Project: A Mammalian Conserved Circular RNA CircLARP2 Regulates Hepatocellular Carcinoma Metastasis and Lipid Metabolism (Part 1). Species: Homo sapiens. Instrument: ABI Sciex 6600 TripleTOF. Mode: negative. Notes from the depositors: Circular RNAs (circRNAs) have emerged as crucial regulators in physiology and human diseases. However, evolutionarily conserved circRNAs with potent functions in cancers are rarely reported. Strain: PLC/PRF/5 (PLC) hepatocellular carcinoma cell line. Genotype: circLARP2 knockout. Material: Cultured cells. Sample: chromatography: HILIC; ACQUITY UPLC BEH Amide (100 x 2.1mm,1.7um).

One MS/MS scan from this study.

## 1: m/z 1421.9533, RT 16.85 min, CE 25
253.219 : 100 "C16H29O2-"
281.250 : 61 "C18H33O2-"
1421.957 : 53 "C79H139O17P2- (precursor)"
301.901 : 51
1371.765 : 39
152.996 : 32 "C3H6O5P-"
1286.800 : 30
417.245 : 30 "C28H33O3-"
1371.379 : 28
464.807 : 26
Annotation: A weak lead: CL 70:7, C79H140O17P2, [M-H]-. Confidence 0.61.
